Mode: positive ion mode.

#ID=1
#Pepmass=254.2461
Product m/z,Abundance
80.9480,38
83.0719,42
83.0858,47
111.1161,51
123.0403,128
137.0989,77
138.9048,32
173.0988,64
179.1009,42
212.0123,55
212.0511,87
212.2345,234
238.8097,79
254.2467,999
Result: Ion formula C16H32NO+; adduct and structure open. A better scan would help confirm this. Observed at 872 s.

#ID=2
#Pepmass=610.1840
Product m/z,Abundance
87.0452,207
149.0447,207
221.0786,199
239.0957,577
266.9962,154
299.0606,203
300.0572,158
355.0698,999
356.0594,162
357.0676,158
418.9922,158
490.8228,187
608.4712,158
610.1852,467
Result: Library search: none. No formula scored well. Low-mass fragments fit 87.0452 C4H7O2+. Observed at 871 s.

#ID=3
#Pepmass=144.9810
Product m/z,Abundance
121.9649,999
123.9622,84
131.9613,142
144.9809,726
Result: Likely inorganic or metal-containing ion. Observed at 876 s.

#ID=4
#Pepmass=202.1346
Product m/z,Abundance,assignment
120.0560,999,C5H11ClN+ loss of C6H10
121.0609,58,
122.0538,191,
133.9826,162,
146.0724,98,C7H13ClN+ loss of C4H8
200.0745,84,
202.1349,762,precursor
Result: Ion formula probably C11H21ClN+. A better scan would help confirm this. Observed at 874 s.

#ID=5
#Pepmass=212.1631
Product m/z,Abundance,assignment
83.0855,107,C6H11+
100.0757,37,
100.1116,43,C6H14N+
130.0854,999,C6H12NO2+ loss of C6H10
130.1668,27,
131.0919,62,
153.1636,117,C11H21+ loss of CHNO2
170.1900,312,
171.0265,27,
212.1648,899,precursor
Result: Likely formula C12H21NO2 ([M+H]+, ion C12H22NO2+). Observed at 874 s.
Candidates for C12H21NO2 [M+H]+, with the chance of each: 0.15 1-(cyclohexylamino)cyclopentane-1-carboxylic acid, O=C(O)C1(NC2CCCCC2)CCCC1 | 0.04 cyclohexyl piperidine-2-carboxylate, O=C(OC1CCCCC1)C1CCCCN1 | 0.04 cyclohexyl piperidine-1-carboxylate, O=C(OC1CCCCC1)N1CCCCC1 | 0.77 not listed

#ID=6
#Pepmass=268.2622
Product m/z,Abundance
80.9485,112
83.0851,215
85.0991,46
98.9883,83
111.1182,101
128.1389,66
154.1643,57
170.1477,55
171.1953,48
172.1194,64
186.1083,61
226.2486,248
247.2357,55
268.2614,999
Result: Ion formula probably C17H34NO+. Observed at 876 s.

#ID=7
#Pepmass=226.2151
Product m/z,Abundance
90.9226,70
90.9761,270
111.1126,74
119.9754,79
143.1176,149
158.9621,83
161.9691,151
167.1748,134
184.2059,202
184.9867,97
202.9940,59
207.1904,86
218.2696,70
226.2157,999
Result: Ion formula probably C14H28NO+. A better scan would help confirm this. Observed at 877 s.

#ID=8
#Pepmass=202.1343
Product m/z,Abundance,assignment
80.9481,75,
82.9410,136,
92.0207,109,
112.0782,87,
115.9807,98,
120.0560,999,C5H11ClN+ loss of C6H10
121.0618,256,
127.9775,75,
142.0843,94,
148.0633,64,
160.9205,87,
177.9804,117,
183.9638,117,
202.1335,950,precursor
Result: Ion formula C11H21ClN+; adduct and structure open. A better scan would help confirm this. Observed at 872 s.

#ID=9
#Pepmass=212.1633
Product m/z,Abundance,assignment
95.0835,35,
111.1213,45,
130.0852,999,C6H12NO2+ loss of C6H10
131.9323,52,
135.1138,42,
143.1452,24,
145.0393,47,
153.1347,45,
153.1703,52,
159.0816,54,
170.1869,256,
171.1917,40,
196.1296,35,
212.1635,317,precursor
Result: Likely formula C12H21NO2 ([M+H]+, ion C12H22NO2+). A better scan would help confirm this. Observed at 872 s.
Candidates for C12H21NO2 [M+H]+, with the chance of each: 0.13 1-(cyclohexylamino)cyclopentane-1-carboxylic acid, O=C(O)C1(NC2CCCCC2)CCCC1 | 0.04 cyclohexyl piperidine-2-carboxylate, O=C(OC1CCCCC1)C1CCCCN1 | 0.03 cyclohexyl piperidine-1-carboxylate, O=C(OC1CCCCC1)N1CCCCC1 | 0.80 not listed

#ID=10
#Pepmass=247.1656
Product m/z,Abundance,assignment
80.9469,60,
124.0863,999,C6H10N3+
125.0816,82,C5H9N4+
137.9844,28,
148.0869,26,
173.0186,28,
188.0961,35,
199.9842,30,
204.0954,28,
206.1368,51,
247.1651,421,precursor
Result: Ion formula probably C12H19N6+. A better scan would help confirm this. Observed at 870 s.

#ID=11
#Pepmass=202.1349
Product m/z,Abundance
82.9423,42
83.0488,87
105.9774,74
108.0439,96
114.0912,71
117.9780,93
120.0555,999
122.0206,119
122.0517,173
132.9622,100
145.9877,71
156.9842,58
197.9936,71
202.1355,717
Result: Ion formula probably C11H21ClN+. A better scan would help confirm this. Much of the strong signal is not assigned to this ion. Observed at 870 s.

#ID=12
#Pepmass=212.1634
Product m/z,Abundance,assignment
84.0801,38,
97.0988,85,
128.1047,35,
130.0854,999,C6H12NO2+ loss of C6H10
131.0171,39,
131.0870,46,
153.1620,113,
170.1906,117,
171.1664,38,
171.1936,31,
183.1308,59,
195.1215,49,
212.1631,440,precursor
Result: Ion formula C12H22NO2+; adduct and structure open. A better scan would help confirm this. Observed at 875 s.
Candidates for C12H21NO2 [M+H]+, with the chance of each: 0.22 1-cyclohexylpiperidine-2-carboxylic acid, O=C(O)C1CCCCN1C1CCCCC1 | 0.18 1-(cyclohexylamino)cyclopentane-1-carboxylic acid, O=C(O)C1(NC2CCCCC2)CCCC1 | 0.04 cyclohexyl piperidine-2-carboxylate, O=C(OC1CCCCC1)C1CCCCN1 | 0.56 not listed

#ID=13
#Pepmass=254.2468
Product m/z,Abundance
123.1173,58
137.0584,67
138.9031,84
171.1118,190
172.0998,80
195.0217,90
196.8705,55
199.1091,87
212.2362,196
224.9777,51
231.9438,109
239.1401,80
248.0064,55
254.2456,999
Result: Ion formula probably C16H32NO+. A better scan would help confirm this. Observed at 870 s.

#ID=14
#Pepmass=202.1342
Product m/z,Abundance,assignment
98.8866,39,
120.0561,999,C5H11ClN+ loss of C6H10
122.0528,60,
130.1573,66,
132.9666,41,
133.9818,43,
135.9912,83,
146.0709,43,
154.0045,49,
156.9805,47,
159.9480,35,
159.9677,80,
174.9278,37,
202.1359,528,precursor
Result: Ion formula probably C11H21ClN+. A better scan would help confirm this. Observed at 871 s.

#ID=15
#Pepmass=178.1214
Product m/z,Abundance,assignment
119.0480,255,C8H7O+ loss of C3H9N
120.0837,86,
132.9653,54,
133.0766,66,
136.0821,44,
178.1216,999,precursor
Result: Ion formula probably C11H16NO+. A better scan would help confirm this. Observed at 873 s.

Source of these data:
Instrument: maXis
Run type: pooled QC
Data set: CalTech murine model autism study
